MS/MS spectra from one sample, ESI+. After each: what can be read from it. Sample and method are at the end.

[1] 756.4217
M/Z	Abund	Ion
130.0643	330	C9H8N+
159.0918	999	C10H11N2+
160.0952	112
173.1284	151	C8H17N2O2+
187.0866	124	C11H11N2O+
201.1233	260	C9H17N2O3+
213.1601	115
245.1859	840
253.0974	111
257.1496	165
270.1236	305
284.1382	147	C16H18N3O2+
288.1343	128
312.1344	683
313.1378	128
314.2075	154
369.1922	245
370.2336	288
395.1718	408
413.1823	513
414.1855	130
445.3020	287
494.2398	217
512.2507	367	C26H34N5O6+
631.3806	148
643.3445	119
738.4163	152	C38H56N7O8+ (loss of H2O)
756.4264	311	C38H58N7O9+ precursor
[M+H]+ of C38H57N7O9; a weak lead is CCC(C)C1NC(=O)C(C(C)C)NC(=O)C(C(C)O)NC(=O)C(Cc2c[nH]c3ccccc23)NC(=O)C(NC(C)=O)C(C)OC(=O)C(CC(C)C)NC1=O or something close to it. Class: Peptidomimetics. It comes off at 8.1 min.
Chance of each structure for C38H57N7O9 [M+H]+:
CCC(C)C1NC(=O)C(C(C)C)NC(=O)C(C(C)O)NC(=O)C(Cc2c[nH]c3ccccc23)NC(=O)C(NC(C)=O)C(C)OC(=O)C(CC(C)C)NC1=O, p=38%
other, p=62%

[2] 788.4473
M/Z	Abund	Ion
130.0643	312	C9H8N+
144.0652	112	C6H10NO3+
159.0919	294	C10H11N2+
253.0966	95	C15H13N2O2+
259.2023	60
260.1402	82
270.1247	143
278.1146	54
296.1249	281
310.2133	55
312.1354	260
313.1402	66
326.2431	85
330.1442	111
369.1925	62
387.1682	72
413.1819	999
414.1841	305
415.1880	59
431.1924	340
432.1963	119
441.3074	63
512.2501	820
513.2529	225
514.2549	77
530.2618	316
531.2653	71
643.3484	61
Ion C39H62N7O10+, likely [M+H]+ of C39H61N7O10; structure open. It comes off at 8.1 min.

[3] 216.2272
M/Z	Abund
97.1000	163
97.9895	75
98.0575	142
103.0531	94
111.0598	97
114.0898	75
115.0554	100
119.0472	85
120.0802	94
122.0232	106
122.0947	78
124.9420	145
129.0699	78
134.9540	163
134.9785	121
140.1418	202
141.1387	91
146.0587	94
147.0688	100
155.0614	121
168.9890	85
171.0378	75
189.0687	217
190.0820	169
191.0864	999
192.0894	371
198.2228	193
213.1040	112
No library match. No confident formula. It comes off at 8.1 min.

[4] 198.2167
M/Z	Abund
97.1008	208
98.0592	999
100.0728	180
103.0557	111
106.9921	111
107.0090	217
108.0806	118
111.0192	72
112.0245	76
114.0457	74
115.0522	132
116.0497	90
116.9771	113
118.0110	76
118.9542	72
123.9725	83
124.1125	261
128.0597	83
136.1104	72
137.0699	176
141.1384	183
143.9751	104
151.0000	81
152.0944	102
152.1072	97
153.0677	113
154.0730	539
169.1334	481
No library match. No confident formula. It comes off at 8.1 min.

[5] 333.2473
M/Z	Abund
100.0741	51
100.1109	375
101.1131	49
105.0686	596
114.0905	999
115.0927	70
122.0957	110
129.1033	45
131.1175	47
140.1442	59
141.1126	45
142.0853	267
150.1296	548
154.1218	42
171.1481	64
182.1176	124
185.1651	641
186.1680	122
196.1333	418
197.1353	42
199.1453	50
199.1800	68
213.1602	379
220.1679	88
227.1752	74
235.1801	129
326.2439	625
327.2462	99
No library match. No confident formula. Fragments with one fitting formula: 140.1442 C9H18N+, 100.1109 C6H14N+. It comes off at 8.0 min.

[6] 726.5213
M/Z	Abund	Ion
100.1107	58	C6H14N+
114.0913	29
142.0858	50	C7H12NO2+
156.1020	16
185.1651	85	C10H21N2O+
196.1328	93	C11H18NO2+
197.1359	12
199.1803	39
210.1492	189	C12H20NO2+
211.1523	16
213.1595	179	C11H21N2O2+
214.1637	16
227.1753	69	C12H23N2O2+
241.1901	14
326.2439	999
326.3052	12
327.2466	174
328.2485	25
340.2596	385
341.2630	86
439.3283	146
440.3302	41
441.3339	11
453.3434	441
454.3478	117
455.3480	14
566.4265	171
567.4312	51
Ion C40H68N7O5+, likely [M+H]+ of C40H67N7O5; structure open. It comes off at 8.1 min.

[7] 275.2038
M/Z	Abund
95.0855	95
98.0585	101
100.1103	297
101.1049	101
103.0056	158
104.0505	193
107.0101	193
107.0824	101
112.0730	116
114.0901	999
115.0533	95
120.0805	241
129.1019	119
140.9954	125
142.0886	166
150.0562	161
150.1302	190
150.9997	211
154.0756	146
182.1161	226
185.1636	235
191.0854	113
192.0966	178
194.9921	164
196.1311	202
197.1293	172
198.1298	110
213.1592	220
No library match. No confident formula. Fragments with one fitting formula: 101.1049 C5H13N2+, 100.1103 C6H14N+, 95.0855 C7H11+. It comes off at 8.0 min.

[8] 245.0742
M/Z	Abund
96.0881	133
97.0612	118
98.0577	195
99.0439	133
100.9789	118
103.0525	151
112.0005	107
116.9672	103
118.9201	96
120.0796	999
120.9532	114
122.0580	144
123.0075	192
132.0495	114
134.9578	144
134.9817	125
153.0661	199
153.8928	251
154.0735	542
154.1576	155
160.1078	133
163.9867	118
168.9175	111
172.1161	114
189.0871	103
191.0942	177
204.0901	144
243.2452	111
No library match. Tentative formulas, best first: C9H13N2O6+ (score 0.11, explains 48%). Fragments with one fitting formula: 112.0005 C4H2NO3+. It comes off at 8.1 min.

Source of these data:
Organism: Photorhabdus or Xenorhabdus
Instrument: impact
Study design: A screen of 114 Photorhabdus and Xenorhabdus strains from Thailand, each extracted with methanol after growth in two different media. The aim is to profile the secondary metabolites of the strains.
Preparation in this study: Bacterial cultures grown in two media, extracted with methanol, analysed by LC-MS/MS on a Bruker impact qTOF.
Method: Bruker impact qTOF LC-MS/MS
Material: bacterial culture extract
Extract: methanol
Study: PhotoXeno Thai screen
MassIVE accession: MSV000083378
